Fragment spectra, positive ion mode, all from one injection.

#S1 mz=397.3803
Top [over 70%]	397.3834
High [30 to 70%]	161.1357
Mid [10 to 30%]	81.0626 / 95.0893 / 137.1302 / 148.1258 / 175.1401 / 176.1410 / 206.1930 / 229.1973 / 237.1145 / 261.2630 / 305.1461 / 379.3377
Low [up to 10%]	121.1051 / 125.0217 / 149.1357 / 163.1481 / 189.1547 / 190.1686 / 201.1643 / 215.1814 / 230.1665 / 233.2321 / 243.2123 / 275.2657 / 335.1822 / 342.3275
Ion formula C29H49+; adduct and structure open. This scan alone may not settle the call. Some main peaks are unassigned, so the spectrum may be mixed. Observed at 8.2 min.

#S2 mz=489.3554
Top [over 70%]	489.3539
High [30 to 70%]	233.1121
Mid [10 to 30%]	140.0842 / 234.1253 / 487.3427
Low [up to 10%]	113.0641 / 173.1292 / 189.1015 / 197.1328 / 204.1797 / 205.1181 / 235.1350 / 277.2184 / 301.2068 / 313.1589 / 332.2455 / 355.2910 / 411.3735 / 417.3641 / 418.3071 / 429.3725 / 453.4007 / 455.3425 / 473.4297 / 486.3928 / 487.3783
Tentative composition C30H49O5+. This scan alone may not settle the call. Observed at 8.2 min.

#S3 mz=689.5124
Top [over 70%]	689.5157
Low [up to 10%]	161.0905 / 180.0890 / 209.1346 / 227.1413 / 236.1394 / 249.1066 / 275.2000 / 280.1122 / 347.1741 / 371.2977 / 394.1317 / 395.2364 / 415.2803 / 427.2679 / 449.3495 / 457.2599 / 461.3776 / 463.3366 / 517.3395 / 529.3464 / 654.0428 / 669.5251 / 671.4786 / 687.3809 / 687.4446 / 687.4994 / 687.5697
Tentative composition C36H74NaO10+. This ion alone may not settle the call. Observed at 8.3 min.

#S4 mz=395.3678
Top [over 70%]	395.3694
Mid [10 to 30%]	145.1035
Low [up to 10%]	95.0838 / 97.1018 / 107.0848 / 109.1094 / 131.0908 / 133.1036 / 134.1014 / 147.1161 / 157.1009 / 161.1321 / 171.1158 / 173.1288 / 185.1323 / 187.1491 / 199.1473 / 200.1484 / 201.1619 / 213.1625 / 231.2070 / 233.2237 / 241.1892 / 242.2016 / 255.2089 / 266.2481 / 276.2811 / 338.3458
Tentative composition C29H47+. Observed at 8.3 min.

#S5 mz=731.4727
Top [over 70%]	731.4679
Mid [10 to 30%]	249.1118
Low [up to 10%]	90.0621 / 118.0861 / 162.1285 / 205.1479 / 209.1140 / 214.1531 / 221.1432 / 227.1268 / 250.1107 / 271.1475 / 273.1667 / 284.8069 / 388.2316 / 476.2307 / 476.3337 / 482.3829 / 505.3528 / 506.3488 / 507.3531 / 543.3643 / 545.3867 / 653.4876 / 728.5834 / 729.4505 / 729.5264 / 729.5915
Low-mass fragments fit 162.1285 C11H16N+, 118.0861 C5H12NO2+. Observed at 8.3 min.

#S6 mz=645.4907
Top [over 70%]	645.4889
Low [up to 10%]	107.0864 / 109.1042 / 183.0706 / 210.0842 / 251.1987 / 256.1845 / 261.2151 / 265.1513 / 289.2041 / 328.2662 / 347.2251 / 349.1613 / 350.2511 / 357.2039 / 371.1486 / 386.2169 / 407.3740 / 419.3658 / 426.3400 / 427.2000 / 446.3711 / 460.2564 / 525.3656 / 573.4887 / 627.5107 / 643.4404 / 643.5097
Tentative composition C34H70NaO9+. This ion alone may not settle the call. Observed at 8.3 min.

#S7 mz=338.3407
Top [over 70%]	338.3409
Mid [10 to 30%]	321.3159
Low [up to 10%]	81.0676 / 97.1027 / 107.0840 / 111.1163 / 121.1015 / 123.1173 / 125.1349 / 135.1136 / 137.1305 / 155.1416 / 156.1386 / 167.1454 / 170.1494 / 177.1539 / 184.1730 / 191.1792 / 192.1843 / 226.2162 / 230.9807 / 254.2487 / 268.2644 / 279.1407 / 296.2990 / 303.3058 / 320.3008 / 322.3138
Probably FA 22:1 amide, C22H43NO, as [M+H]+. Observed at 8.3 min.
Peaks:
111.1163: C8H15+
121.1015: C9H13+
123.1173: C9H15+
156.1386: C9H18NO+ loss of C13H26
226.2162: C14H28NO+ loss of C8H16
254.2487: C16H32NO+ loss of C6H12
268.2644: C17H34NO+ loss of C5H10
303.3058: C22H39+ loss of H2O + NH3
321.3159: C22H41O+ loss of NH3
338.3409: C22H44NO+ (precursor)

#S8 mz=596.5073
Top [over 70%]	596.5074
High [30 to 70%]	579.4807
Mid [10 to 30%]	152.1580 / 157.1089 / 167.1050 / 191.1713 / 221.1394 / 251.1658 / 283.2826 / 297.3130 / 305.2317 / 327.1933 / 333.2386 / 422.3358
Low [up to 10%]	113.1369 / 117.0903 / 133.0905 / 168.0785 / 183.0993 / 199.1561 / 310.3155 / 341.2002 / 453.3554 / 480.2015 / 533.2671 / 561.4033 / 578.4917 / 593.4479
Tentative composition C32H70NO8+. This scan alone may not settle the call. Observed at 8.3 min.

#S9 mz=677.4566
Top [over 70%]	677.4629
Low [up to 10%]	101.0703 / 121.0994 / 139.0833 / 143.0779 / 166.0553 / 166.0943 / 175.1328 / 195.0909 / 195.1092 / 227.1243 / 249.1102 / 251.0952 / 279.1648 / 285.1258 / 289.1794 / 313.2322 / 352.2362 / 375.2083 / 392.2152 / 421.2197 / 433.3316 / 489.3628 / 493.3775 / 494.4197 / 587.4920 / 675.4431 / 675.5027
Tentative composition C37H66NaO9+. This ion alone may not settle the call. Observed at 8.4 min.

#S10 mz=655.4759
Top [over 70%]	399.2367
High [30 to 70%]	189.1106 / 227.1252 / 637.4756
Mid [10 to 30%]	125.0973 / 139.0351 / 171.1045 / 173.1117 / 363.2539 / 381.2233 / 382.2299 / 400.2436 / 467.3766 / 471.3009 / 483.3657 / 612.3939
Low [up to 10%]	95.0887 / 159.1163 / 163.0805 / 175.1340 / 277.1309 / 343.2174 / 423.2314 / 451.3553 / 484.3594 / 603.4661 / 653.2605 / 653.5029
Tentative composition C37H67O9+. This scan alone may not settle the call. Observed at 8.4 min.

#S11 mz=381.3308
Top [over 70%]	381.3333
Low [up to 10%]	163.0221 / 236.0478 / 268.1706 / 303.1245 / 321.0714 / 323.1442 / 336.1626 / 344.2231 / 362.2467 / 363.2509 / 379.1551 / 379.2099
Tentative composition C22H46NaO3+. This ion alone may not settle the call. Observed at 8.5 min.

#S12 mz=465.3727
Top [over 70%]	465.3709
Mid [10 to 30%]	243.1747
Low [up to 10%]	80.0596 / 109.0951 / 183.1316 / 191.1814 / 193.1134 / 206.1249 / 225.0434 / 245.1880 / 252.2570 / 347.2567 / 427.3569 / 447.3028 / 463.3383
Tentative composition C30H50NaO2+. This ion alone may not settle the call. Observed at 8.5 min.

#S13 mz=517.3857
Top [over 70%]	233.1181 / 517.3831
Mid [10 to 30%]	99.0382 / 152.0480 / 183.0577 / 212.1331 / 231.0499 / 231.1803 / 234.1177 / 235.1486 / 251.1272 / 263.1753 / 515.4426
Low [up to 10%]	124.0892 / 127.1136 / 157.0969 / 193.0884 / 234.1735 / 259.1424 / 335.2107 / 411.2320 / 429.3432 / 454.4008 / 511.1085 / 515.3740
C30H54NaO5+; most likely C30H54O5 as [M+Na]+. No structure assigned. This scan alone may not settle the call. Observed at 8.6 min.
Peaks:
233.1181: C14H17O3+
235.1486: C18H19+
251.1272: C14H19O4+
517.3831: C30H54NaO5+ (precursor)

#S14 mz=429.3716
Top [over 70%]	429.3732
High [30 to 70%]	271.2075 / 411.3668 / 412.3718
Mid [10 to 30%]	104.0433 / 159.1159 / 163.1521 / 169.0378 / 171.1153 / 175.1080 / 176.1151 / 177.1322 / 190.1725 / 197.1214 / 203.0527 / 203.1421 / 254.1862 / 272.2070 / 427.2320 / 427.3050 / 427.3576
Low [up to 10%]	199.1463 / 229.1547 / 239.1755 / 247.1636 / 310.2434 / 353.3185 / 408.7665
Tentative composition C29H49O2+. Observed at 8.7 min.

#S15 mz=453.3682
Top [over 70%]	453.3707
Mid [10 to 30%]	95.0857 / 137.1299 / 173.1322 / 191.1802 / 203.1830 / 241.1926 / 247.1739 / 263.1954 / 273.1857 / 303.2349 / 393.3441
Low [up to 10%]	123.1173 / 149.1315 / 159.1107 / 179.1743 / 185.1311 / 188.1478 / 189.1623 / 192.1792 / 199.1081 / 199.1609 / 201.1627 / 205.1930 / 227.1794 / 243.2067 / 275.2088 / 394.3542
Low-mass fragments fit 173.1322 C13H17+, 123.1173 C9H15+, 95.0857 C7H11+. Formula candidates: C26H49N2O4+ 0.28. Observed at 8.8 min.

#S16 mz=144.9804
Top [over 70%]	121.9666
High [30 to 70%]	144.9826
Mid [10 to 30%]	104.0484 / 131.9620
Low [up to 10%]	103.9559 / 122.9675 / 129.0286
Tentative composition C2H7ClO3P+. This scan alone may not settle the call. Some main peaks are unassigned, so the spectrum may be mixed. Observed at 8.8 min.

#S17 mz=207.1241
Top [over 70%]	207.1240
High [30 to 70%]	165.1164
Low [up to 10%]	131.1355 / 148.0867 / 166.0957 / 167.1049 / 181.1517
Ion formula C10H15N4O+; adduct and structure open. This scan alone may not settle the call. Observed at 8.8 min.

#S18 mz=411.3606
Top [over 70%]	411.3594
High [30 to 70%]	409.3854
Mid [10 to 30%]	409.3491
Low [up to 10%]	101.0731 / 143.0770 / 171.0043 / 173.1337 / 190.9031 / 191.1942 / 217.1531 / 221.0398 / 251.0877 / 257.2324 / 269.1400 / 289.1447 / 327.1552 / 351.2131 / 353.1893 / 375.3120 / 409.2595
Tentative composition C29H47O+. This scan alone may not settle the call. Observed at 8.9 min.

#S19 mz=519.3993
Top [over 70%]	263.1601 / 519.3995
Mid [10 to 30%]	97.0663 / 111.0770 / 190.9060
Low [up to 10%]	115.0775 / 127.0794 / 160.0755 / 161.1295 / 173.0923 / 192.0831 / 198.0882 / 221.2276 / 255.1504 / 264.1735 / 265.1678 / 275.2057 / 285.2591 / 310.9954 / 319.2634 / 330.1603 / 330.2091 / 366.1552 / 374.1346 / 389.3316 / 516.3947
C30H56NaO5+; most likely C30H56O5 as [M+Na]+. No structure assigned. Class: Fatty Acyls. This scan alone may not settle the call. Observed at 9.0 min.
Peaks:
111.0770: C5H12NaO+
173.0923: C10H14NaO+
263.1601: C14H24NaO3+
285.2591: C21H33+
319.2634: C21H35O2+
519.3995: C30H56NaO5+ (precursor)

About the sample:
Organism: Homo sapiens
Mass spectrometer: maXis
Preparation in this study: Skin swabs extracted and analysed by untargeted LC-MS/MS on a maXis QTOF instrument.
Clinical group: healthy
Material: skin swab
Project: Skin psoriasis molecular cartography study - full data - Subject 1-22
